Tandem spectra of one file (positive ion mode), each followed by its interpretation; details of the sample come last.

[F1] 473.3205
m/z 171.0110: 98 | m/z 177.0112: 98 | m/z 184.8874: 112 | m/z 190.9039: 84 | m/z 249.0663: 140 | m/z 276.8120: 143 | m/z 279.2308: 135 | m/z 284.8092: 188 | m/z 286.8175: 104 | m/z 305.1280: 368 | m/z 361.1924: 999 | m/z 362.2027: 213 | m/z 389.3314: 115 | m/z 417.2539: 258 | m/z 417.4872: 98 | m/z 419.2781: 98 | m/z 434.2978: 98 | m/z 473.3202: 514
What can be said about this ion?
Likely formula C29H45O3P ([M+H]+, ion C29H46O3P+). Likely class: Benzene and substituted derivatives. A better scan would help confirm this. Eluted at 355 s.
Candidates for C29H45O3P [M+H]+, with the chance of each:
  CC(C)(C)c1ccc(OP(C)(=O)Oc2ccc(C(C)(C)C)cc2C(C)(C)C)c(C(C)(C)C)c1 (0.20)
  bis(2,4-ditert-butylphenyl) methyl phosphite, COP(Oc1ccc(C(C)(C)C)cc1C(C)(C)C)Oc1ccc(C(C)(C)C)cc1C(C)(C)C (0.11)
  Cc1cc(C(C)(C)C)c(OP(O)Oc2ccc(C(C)(C)C)cc2C(C)(C)C)c(C(C)(C)C)c1 (0.09)
  other (0.60)
Fragment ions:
  473.3202 = precursor
  417.2539 = C25H38O3P+ (loss of C4H8)
  361.1924 = C21H30O3P+
  305.1280 = C17H22O3P+
  249.0663 = C13H14O3P+

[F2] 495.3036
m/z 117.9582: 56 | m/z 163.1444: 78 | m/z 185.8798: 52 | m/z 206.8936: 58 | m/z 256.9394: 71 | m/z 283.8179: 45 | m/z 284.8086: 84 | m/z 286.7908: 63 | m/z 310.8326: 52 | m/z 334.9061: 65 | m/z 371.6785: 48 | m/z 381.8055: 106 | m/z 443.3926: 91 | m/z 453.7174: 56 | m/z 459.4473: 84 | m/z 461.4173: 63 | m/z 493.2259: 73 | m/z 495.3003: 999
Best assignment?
Best ion formula, uncertain: C29H45NaO3P+. This ion alone may not settle the call. Eluted at 355 s.

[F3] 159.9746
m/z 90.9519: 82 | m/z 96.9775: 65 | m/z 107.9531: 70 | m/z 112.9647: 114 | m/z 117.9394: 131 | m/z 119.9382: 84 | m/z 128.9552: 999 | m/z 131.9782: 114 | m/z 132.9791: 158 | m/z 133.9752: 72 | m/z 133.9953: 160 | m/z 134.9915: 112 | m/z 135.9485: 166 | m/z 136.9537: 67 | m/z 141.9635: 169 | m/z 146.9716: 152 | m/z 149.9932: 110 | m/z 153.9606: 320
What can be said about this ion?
Likely inorganic or metal-containing ion. A better scan would help confirm this. Eluted at 458 s.

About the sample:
Organism: Homo sapiens
Mass spectrometer: maXis
Preparation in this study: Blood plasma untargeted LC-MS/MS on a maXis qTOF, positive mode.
Sample: time: 120 min after dosing; method: LC-MS/MS positive mode maXis; clinical group: after antibiotics; material: blood plasma; treatment: probe drugs (omeprazole, dextromethorphan, caffeine, midazolam)
Study: INN - Drug Metabolism Blood
